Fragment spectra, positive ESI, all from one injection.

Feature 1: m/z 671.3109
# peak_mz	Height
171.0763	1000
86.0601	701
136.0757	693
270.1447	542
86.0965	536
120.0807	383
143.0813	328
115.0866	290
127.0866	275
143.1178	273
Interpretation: C31H43N8O9+; most likely C31H42N8O9 as [M+H]+. No structure assigned. Confidence 0.84. Retention 1.9 min.
Ranked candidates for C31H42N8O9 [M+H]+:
CC(NC(=O)C(CCCNC(=N)N)NC(=O)C(Cc1ccc(O)cc1)NC(=O)C(Cc1ccccc1)NC(=O)C(N)CC(=O)O)C(=O)O (in silico): 15%
something else: 85%
Peak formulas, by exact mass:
270.1447: C12H20N3O4+
171.0763: C7H11N2O3+
143.1178: C7H15N2O+
143.0813: C6H11N2O2+
136.0757: C8H10NO+
127.0866: C6H11N2O+
120.0807: C8H10N+
115.0866: C5H11N2O+
86.0965: C5H12N+
86.0601: C4H8NO+

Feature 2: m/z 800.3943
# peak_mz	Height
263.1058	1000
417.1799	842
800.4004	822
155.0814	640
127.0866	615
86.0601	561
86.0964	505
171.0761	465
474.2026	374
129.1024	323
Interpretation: Small ions: 171.0761 C7H11N2O3+, 155.0814 C7H11N2O2+, 129.1024 C6H13N2O+, 127.0866 C6H11N2O+, 86.0964 C5H12N+, 86.0601 C4H8NO+. Possible markers: 86.0964 (leucine or isoleucine immonium). Retention 2.0 min.

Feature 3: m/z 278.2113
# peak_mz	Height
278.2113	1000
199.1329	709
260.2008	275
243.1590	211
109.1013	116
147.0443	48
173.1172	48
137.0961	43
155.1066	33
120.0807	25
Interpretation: Best ion formula, uncertain: C17H28NO2+. Retention 3.0 min.

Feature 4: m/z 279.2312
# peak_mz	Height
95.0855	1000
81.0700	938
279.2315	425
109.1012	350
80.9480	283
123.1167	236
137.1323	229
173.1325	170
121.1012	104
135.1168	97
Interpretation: Likely the lipid FA 18:3 (C18H30O2, [M+H]+). Confidence 0.83. Retention 3.7 min.
Peak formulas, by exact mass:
279.2315: C18H31O2+ (precursor)
137.1323: C10H17+
135.1168: C10H15+
123.1167: C9H15+
121.1012: C9H13+
109.1012: C8H13+
95.0855: C7H11+
81.0700: C6H9+

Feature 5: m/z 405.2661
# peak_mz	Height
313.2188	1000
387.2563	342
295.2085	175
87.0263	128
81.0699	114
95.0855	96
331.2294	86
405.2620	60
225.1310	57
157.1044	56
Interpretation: Neutral losses: H2O to 387.2563. Formula candidates: C21H41O5S+ (score 0.80, explains 96%). If right, neutral C21H40O5S, [M+H]+. Assuming C21H41O5S+: fragments: 387.2563 C21H39O4S+, 331.2294 C18H35O3S+, 313.2188 C18H33O2S+, 295.2085 C18H31OS+, 157.1044 C9H17S+, 95.0855 C7H11+, 87.0263 C4H7S+, 81.0699 C6H9+. Retention 4.3 min.

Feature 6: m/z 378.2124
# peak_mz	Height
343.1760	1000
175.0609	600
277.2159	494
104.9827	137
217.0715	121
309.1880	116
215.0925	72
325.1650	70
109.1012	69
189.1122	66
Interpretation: Neutral losses: H2O + NH3 to 343.1760. Formula candidates: C18H36NO3S2+ (score 0.84, explains 93%). If right, neutral C18H35NO3S2, [M+H]+. Assuming C18H36NO3S2+: assigned ions: 343.1760 C18H31O2S2+, 325.1650 C18H29OS2+, 309.1880 C18H29O2S+, 277.2159 C18H29O2+, 217.0715 C10H17OS2+, 215.0925 C11H19S2+, 175.0609 C8H15S2+, 109.1012 C8H13+, 104.9827 C3H5S2+. Retention 5.6 min.

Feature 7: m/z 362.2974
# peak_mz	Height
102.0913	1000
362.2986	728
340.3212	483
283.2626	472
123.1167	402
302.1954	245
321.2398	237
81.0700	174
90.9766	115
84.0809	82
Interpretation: Small ions: 123.1167 C9H15+, 102.0913 C5H12NO+, 84.0809 C5H10N+, 81.0700 C6H9+. Retention 5.7 min.

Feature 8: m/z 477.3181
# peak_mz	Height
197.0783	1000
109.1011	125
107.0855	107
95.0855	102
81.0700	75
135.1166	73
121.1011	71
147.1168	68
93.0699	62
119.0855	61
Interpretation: Best ion formula, uncertain: C26H46NaO6+. Confidence 0.68. Retention 6.1 min.
Peak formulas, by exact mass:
197.0783: C8H14NaO4+
147.1168: C11H15+
135.1166: C10H15+
121.1011: C9H13+
119.0855: C9H11+
109.1011: C8H13+
107.0855: C8H11+
95.0855: C7H11+
93.0699: C7H9+
81.0700: C6H9+

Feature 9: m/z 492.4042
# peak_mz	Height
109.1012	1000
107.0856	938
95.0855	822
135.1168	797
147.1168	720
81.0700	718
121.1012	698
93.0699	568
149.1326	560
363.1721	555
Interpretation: C30H54NO4+; most likely C30H50O4 as [M+NH4]+. No structure assigned. Confidence 0.79. Retention 6.5 min.
Ranked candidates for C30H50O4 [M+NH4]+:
eichlerianic acid, C=C(C)C1CCC2(C)C(CCC3C(C4(C)CCC(C(C)(C)O)O4)CCC32C)C1(C)CCC(=O)O: 18%
CC(C)=CCCC(C)=CCCC(C)=CCCC=C(C)CC=CC1(C)CCC(C(C)(C)OO)OO1: 5%
C=C(C)C(=O)CCC(C)(O)C1CCC2(C)C1C(O)CC1C3(C)CCC(O)C(C)(C)C3CCC12C: 5%
something else: 72%
Peak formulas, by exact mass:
149.1326: C11H17+
147.1168: C11H15+
135.1168: C10H15+
121.1012: C9H13+
109.1012: C8H13+
107.0856: C8H11+
95.0855: C7H11+
93.0699: C7H9+
81.0700: C6H9+

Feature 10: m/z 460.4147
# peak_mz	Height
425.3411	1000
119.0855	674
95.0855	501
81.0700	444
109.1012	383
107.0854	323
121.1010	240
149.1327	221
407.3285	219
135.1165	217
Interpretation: Best ion formula, uncertain: C30H54NO2+. Confidence 0.69. Retention 7.1 min.
Peak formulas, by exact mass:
149.1327: C11H17+
135.1165: C10H15+
121.1010: C9H13+
119.0855: C9H11+
109.1012: C8H13+
107.0854: C8H11+
95.0855: C7H11+
81.0700: C6H9+

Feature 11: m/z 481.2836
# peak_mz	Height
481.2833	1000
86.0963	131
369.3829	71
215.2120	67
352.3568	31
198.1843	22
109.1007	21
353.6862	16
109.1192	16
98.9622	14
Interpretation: Small ions: 109.1007 C8H13+, 86.0963 C5H12N+. Possible markers: 86.0963 (leucine or isoleucine immonium). Retention 7.4 min.

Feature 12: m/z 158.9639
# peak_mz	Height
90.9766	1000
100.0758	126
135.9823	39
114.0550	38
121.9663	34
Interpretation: Reads as inorganic or metal-containing ion. Confidence 0.80. Retention 7.5 min.

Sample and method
Species: Homo sapiens
Mass spectrometer: Q Exactive
Run details: extract: methanol-water (1:1); material: tooth powder; clinical group: no disease reported; method: C18 reverse phase, ESI positive, Q Exactive
Title: phase2 1000 teeth
Accession: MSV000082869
